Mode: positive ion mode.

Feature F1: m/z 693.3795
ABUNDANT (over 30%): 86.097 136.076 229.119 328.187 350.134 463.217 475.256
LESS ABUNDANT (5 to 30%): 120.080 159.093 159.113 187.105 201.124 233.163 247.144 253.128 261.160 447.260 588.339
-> Likely formula C33H52N6O10 ([M+H]+, ion C33H53N6O10+). Retention 4.2 min.
Assigned peaks: m/z 588.339 C30H46N5O7+ (loss of C3H7NO3); m/z 475.256 C24H35N4O6+; m/z 463.217 C22H31N4O7+; m/z 350.134 C16H20N3O6+; m/z 328.187 C15H26N3O5+; m/z 261.160 C15H21N2O2+; m/z 253.128 C10H21O7+; m/z 247.144 C14H19N2O2+; m/z 233.163 C12H19N5+•; m/z 201.124 C9H17N2O3+; m/z 159.113 C7H15N2O2+; m/z 136.076 C8H10NO+; m/z 120.080 C8H10N+

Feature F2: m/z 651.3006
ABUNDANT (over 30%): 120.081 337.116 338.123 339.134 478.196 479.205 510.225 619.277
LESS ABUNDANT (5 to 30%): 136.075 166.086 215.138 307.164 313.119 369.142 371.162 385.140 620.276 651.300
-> Likely formula C34H42N4O9 ([M+H]+, ion C34H43N4O9+). Class: Tetrapyrroles and derivatives. Retention 4.2 min.
Assigned peaks: m/z 651.300 precursor; m/z 619.277 C33H39N4O8+ (loss of CH4O); m/z 479.205 C28H31O7+ (loss of C6H12N4O2); m/z 478.196 C26H28N3O6+ (loss of C8H15NO3); m/z 385.140 C20H21N2O6+; m/z 371.162 C23H21N3O2+•; m/z 369.142 C17H23NO8+•; m/z 339.134 C19H19N2O4+; m/z 338.123 C16H20NO7+; m/z 337.116 C16H19NO7+•; m/z 313.119 C17H17N2O4+; m/z 307.164 C16H23N2O4+; m/z 166.086 C9H12NO2+; m/z 136.075 C6H8N4+•; m/z 120.081 C8H10N+
Ranked candidates for C34H42N4O9 [M+H]+: COC(=O)C1C(=O)c2c([nH]c(CC3NC(=O)C(C)=C3CCO)c2C)C1c1[nH]c(CC2NC(=O)C(CCO)=C2C)c(C)c1CCC(=O)O (in silico), p=0.17; other, p=0.83

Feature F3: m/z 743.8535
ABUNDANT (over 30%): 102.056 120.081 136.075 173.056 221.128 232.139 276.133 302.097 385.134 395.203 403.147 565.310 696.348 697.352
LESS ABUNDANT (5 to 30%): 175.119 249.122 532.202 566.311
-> By mass alone: 173.056 C6H9N2O4+, 136.075 C8H10NO+, 120.081 C8H10N+. Retention 4.2 min.

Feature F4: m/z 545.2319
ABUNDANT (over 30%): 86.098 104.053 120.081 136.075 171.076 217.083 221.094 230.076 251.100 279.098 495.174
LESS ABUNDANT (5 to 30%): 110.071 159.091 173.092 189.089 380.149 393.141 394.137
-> By mass alone: 173.092 C7H13N2O3+, 171.076 C7H11N2O3+, 159.091 C10H11N2+, 136.075 C8H10NO+, 120.081 C8H10N+, 110.071 C5H8N3+. Retention 4.2 min.

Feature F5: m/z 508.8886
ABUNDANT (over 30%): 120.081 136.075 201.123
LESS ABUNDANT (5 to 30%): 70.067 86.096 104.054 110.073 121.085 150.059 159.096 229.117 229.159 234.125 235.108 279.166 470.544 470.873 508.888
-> By mass alone: 120.081 C8H10N+, 86.096 C5H12N+. Retention 4.2 min.

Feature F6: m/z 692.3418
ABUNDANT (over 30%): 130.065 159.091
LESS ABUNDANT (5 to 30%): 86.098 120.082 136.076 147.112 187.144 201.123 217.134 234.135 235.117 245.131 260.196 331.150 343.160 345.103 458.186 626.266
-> By mass alone: 159.091 C10H11N2+, 147.112 C6H15N2O2+, 136.076 C8H10NO+, 130.065 C9H8N+. Retention 4.3 min.

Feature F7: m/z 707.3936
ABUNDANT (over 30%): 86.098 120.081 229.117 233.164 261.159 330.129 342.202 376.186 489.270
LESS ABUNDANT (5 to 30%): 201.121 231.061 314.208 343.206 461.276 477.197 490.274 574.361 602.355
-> Likely formula C34H54N6O10 ([M+H]+, ion C34H55N6O10+). Retention 4.4 min.
Assigned peaks: m/z 602.355 C31H48N5O7+ (loss of C3H7NO3); m/z 477.197 C22H29N4O8+; m/z 376.186 C19H26N3O5+; m/z 342.202 C16H28N3O5+; m/z 330.129 C13H20N3O7+; m/z 314.208 C15H28N3O4+; m/z 261.159 C15H21N2O2+; m/z 233.164 C14H21N2O+; m/z 231.061 C8H11N2O6+; m/z 229.117 C10H17N2O4+; m/z 120.081 C8H10N+

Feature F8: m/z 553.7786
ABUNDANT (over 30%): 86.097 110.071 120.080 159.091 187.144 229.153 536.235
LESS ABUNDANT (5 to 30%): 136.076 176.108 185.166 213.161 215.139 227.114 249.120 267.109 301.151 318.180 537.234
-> By mass alone: 159.091 C10H11N2+, 136.076 C8H10NO+, 120.080 C8H10N+, 110.071 C5H8N3+. Retention 4.4 min.

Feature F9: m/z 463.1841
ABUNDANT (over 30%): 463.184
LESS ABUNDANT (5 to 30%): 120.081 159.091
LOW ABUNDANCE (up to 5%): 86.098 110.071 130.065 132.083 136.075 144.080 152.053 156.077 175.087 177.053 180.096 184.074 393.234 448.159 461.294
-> [M+Na]+ of C24H28N2O6; best candidate, uncertain: Diferuloyl putrescine, COc1cc(C=CC(=O)NCCCCNC(=O)C=Cc2ccc(O)c(OC)c2)ccc1O. This ion alone may not settle the call. Retention 4.5 min.
Assigned peaks: m/z 463.184 precursor; m/z 448.159 C23H25N2NaO6+•; m/z 184.074 C10H11NNaO+; m/z 177.053 C8H10NaO3+; m/z 175.087 C10H11N2O+; m/z 159.091 C10H11N2+; m/z 136.075 C8H10NO+; m/z 130.065 C9H8N+; m/z 120.081 C8H10N+

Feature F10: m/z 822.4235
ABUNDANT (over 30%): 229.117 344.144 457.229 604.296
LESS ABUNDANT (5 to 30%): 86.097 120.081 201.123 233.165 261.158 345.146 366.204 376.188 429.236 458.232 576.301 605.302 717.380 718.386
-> Likely formula C38H59N7O13 ([M+H]+, ion C38H60N7O13+). Retention 4.5 min.
Assigned peaks: m/z 717.380 C35H53N6O10+ (loss of C3H7NO3); m/z 366.204 C19H24N7O+; m/z 261.158 C13H19N5O+•; m/z 233.165 C14H21N2O+; m/z 229.117 C8H15N5O3+•; m/z 201.123 C9H17N2O3+; m/z 120.081 C8H10N+; m/z 86.097 C5H12N+

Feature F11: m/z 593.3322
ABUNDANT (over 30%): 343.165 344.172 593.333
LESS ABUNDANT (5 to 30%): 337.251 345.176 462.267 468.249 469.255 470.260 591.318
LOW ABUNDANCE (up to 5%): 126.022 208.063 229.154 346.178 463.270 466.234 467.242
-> Likely formula C33H44N4O6 ([M+H]+, ion C33H45N4O6+). Class: Tetrapyrroles and derivatives. Retention 4.5 min.
Assigned peaks: m/z 593.333 precursor; m/z 468.249 C26H34N3O5+ (loss of C7H11NO); m/z 462.267 C32H34N2O+•; m/z 344.172 C19H24N2O4+•; m/z 343.165 C19H23N2O4+
Ranked candidates for C33H44N4O6 [M+H]+: CCC1=C(C)C(=O)NC1CC1=NC(=Cc2[nH]c(CC3NC(=O)C(CC)C3C)c(C)c2CCC(=O)O)C(CCC(=O)O)=C1C (in silico), p=0.12; CCC=C(C)C(Cc1[nH]c(C=C2N=C(CC3NC(=O)C(C)=C3CC)C(C)=C2CCC(=O)O)c(CCC(=O)O)c1C)NC=O, p=0.04; other, p=0.84

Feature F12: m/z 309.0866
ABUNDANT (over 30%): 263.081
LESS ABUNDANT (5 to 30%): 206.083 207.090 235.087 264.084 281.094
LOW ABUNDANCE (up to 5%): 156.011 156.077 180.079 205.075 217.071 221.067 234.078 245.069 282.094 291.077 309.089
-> Ion formula probably C17H13N2O4+. The call may need more than this one scan. Retention 4.5 min.
Assigned peaks: m/z 309.089 precursor; m/z 263.081 C16H11N2O2+ (loss of CH2O2); m/z 235.087 C15H11N2O+ (loss of C2H2O3); m/z 206.083 C14H10N2+•
Ranked candidates for C17H12N2O4 [M+H]+: Flazin, O=C(O)c1cc2c([nH]c3ccccc32)c(-c2ccc(CO)o2)n1, p=0.31; Chaetominedione, O=c1[nH]c(=O)c(-c2ccc(CO)o2)c2[nH]c3ccccc3cc1-2, p=0.06; O=C(O)CN1C(=O)c2ccccc2N2C(=O)c3ccccc3C12, p=0.03; other, p=0.60

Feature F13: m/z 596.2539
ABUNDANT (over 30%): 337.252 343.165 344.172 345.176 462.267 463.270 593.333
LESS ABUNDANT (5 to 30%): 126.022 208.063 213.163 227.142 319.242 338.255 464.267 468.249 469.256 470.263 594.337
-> Tentatively 3-Sulfocholyltaurine, CC(CCC(=O)NCCS(=O)(=O)O)C1CCC2C3C(O)CC4CC(OS(=O)(=O)O)CCC4(C)C3CC(O)C12C or a related isomer (C26H45NO10S2, [M+H]+). Retention 4.6 min.

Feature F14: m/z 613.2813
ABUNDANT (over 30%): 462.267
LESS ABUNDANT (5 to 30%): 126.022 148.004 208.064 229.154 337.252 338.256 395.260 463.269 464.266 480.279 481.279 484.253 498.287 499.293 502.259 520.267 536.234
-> Ion formula probably C26H49N2O10S2+. Retention 4.6 min.

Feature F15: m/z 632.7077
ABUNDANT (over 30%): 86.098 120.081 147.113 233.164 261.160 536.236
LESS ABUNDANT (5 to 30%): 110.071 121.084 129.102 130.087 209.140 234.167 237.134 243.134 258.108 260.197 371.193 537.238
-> By mass alone: 147.113 C6H15N2O2+, 129.102 C6H13N2O+, 120.081 C8H10N+, 110.071 C5H8N3+. Retention 4.7 min.

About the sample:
Organism: Mus musculus
Acquired on: maXis
Study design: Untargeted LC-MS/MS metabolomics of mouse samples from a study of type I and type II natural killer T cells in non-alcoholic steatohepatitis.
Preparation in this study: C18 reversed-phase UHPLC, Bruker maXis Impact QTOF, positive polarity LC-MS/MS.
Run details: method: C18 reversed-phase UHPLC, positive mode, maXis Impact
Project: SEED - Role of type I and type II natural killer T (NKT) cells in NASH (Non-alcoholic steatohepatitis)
